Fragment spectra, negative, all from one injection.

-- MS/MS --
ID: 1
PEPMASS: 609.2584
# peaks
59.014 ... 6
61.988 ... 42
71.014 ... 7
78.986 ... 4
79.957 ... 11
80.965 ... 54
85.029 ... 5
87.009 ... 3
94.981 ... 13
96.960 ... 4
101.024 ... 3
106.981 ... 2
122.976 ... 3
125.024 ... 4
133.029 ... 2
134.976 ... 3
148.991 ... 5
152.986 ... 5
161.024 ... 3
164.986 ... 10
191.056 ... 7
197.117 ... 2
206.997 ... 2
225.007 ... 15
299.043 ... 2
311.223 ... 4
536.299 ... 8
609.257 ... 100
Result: By mass alone: 125.024 C6H5O3-, 101.024 C4H5O3-, 87.009 C3H3O3-, 85.029 C4H5O2-, 71.014 C3H3O2-, 59.014 C2H3O2-. Energy setting: 27.5.

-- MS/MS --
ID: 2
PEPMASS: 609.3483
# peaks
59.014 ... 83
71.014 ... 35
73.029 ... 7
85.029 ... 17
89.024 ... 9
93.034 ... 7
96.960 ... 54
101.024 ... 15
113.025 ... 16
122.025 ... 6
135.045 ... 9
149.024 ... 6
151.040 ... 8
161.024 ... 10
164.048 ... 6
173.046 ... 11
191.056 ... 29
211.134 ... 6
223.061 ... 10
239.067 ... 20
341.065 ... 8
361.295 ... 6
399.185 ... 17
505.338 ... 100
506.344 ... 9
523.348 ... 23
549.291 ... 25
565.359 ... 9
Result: Ion C29H53O13-, likely [M-H]- of C29H54O13; structure open. Energy setting: 27.5.
Fragment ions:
m/z 565.359 C28H53O11- loss of CO2
m/z 549.291 C26H45O12- loss of C3H8O
m/z 523.348 C26H51O10- loss of C3H2O3
m/z 505.338 C26H49O9-
m/z 361.295 C20H41O5-
m/z 223.061 C11H11O5-
m/z 211.134 C12H19O3-
m/z 191.056 C7H11O6-
m/z 173.046 C7H9O5-
m/z 161.024 C9H5O3-
m/z 151.040 C8H7O3-
m/z 149.024 C8H5O3-
m/z 135.045 C8H7O2-
m/z 113.025 C5H5O3-
m/z 101.024 C4H5O3-
m/z 93.034 C6H5O-
m/z 89.024 C3H5O3-
m/z 85.029 C4H5O2-
m/z 73.029 C3H5O2-
m/z 71.014 C3H3O2-
m/z 59.014 C2H3O2-

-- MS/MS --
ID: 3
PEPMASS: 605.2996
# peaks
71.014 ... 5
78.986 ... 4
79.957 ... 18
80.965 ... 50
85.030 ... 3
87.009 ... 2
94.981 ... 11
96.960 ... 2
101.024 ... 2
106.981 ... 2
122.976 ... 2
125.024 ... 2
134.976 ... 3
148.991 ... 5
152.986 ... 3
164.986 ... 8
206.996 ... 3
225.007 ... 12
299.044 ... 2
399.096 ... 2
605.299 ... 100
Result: By mass alone: 85.030 C4H5O2-, 71.014 C3H3O2-. Energy setting: 27.5.

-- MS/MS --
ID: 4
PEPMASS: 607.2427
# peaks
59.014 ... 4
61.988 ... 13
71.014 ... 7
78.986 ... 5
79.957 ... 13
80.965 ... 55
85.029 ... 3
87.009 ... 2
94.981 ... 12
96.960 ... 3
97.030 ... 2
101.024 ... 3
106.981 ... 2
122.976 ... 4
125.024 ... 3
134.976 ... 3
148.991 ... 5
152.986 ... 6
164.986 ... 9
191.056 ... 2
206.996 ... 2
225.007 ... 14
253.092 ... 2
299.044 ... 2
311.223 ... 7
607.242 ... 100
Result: Ion formula probably C27H43O13S-. Energy setting: 27.5.
Fragment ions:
m/z 607.242 C27H43O13S- (precursor)
m/z 311.223 C18H31O4-
m/z 299.044 C9H15O9S-
m/z 225.007 C6H9O7S-
m/z 191.056 C7H11O6-
m/z 164.986 C4H5O5S-
m/z 152.986 C3H5O5S-
m/z 148.991 C4H5O4S-
m/z 134.976 C3H3O4S-
m/z 125.024 C6H5O3-
m/z 122.976 C2H3O4S-
m/z 106.981 C2H3O3S-
m/z 101.024 C4H5O3-
m/z 96.960 HO4S-
m/z 94.981 CH3O3S-
m/z 85.029 C4H5O2-
m/z 80.965 HO3S-
m/z 78.986 CH3O2S-
m/z 71.014 C3H3O2-
m/z 59.014 C2H3O2-

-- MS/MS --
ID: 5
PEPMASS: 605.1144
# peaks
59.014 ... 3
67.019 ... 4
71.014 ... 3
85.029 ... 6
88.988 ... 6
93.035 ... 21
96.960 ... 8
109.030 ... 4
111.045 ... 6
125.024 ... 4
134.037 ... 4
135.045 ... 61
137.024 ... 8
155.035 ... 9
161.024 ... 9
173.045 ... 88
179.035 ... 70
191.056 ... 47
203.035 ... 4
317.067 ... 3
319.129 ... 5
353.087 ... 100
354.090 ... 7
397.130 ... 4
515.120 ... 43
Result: Ion C27H25O16-, likely [M-H]- of C27H26O16; structure open. Energy setting: 27.5.
Fragment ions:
m/z 515.120 C25H23O12- loss of C2H2O4
m/z 353.087 C16H17O9-
m/z 203.035 C11H7O4-
m/z 191.056 C7H11O6-
m/z 179.035 C9H7O4-
m/z 173.045 C7H9O5-
m/z 161.024 C9H5O3-
m/z 155.035 C7H7O4-
m/z 137.024 C7H5O3-
m/z 135.045 C8H7O2-
m/z 111.045 C6H7O2-
m/z 93.035 C6H5O-
m/z 88.988 C2HO4-
m/z 85.029 C4H5O2-

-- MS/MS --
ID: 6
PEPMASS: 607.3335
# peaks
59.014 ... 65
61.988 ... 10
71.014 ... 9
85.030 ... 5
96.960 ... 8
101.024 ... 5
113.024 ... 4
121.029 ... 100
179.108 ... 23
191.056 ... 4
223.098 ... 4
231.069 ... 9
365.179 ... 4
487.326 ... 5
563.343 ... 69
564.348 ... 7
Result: Ion formula probably C29H51O13-. Energy setting: 27.5.
Fragment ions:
m/z 563.343 C28H51O11- loss of CO2
m/z 179.108 C11H15O2-
m/z 121.029 C7H5O2-
m/z 101.024 C4H5O3-
m/z 85.030 C4H5O2-
m/z 71.014 C3H3O2-
m/z 59.014 C2H3O2-

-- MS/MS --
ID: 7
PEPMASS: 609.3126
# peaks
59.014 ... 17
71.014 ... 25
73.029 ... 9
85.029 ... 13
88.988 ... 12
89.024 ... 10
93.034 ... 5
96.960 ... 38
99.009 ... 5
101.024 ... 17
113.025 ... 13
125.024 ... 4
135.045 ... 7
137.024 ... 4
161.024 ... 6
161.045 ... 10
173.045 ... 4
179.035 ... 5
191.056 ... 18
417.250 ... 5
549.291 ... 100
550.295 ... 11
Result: Ion C28H49O14-, likely [M+CH3COO]- of C26H46O12; structure open. Energy setting: 27.5.
Fragment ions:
m/z 549.291 C26H45O12- loss of C2H4O2
m/z 417.250 C21H37O8-
m/z 191.056 C7H11O6-
m/z 179.035 C9H7O4-
m/z 161.045 C6H9O5-
m/z 161.024 C9H5O3-
m/z 135.045 C8H7O2-
m/z 113.025 C5H5O3-
m/z 101.024 C4H5O3-
m/z 99.009 C4H3O3-
m/z 93.034 C6H5O-
m/z 89.024 C3H5O3-
m/z 88.988 C2HO4-
m/z 85.029 C4H5O2-
m/z 73.029 C3H5O2-
m/z 71.014 C3H3O2-
m/z 59.014 C2H3O2-

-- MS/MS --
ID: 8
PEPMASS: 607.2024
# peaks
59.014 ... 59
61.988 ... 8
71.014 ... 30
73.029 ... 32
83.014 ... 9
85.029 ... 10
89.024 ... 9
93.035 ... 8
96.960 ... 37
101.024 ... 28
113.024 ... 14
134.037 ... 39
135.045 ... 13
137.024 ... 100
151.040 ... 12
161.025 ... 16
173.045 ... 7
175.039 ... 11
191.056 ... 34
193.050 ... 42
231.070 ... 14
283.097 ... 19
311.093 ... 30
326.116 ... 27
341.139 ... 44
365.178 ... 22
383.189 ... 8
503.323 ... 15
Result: Ion formula probably C29H35O14-. Energy setting: 27.5.
Fragment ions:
m/z 341.139 C20H21O5-
m/z 326.116 C19H18O5-•
m/z 311.093 C18H15O5-
m/z 283.097 C17H15O4-
m/z 193.050 C10H9O4-
m/z 191.056 C7H11O6-
m/z 175.039 C10H7O3-
m/z 173.045 C7H9O5-
m/z 161.025 C9H5O3-
m/z 151.040 C8H7O3-
m/z 137.024 C7H5O3-
m/z 135.045 C8H7O2-
m/z 134.037 C8H6O2-•
m/z 113.024 C5H5O3-
m/z 101.024 C4H5O3-
m/z 93.035 C6H5O-
m/z 89.024 C3H5O3-
m/z 85.029 C4H5O2-
m/z 83.014 C4H3O2-
m/z 73.029 C3H5O2-
m/z 71.014 C3H3O2-
m/z 59.014 C2H3O2-

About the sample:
Species named by the depositors: Coffea arabica
Mass spectrometer: Q Exactive
Data set: Reference metabolome of Coffea arabica, several tissues, redundant spectra removed
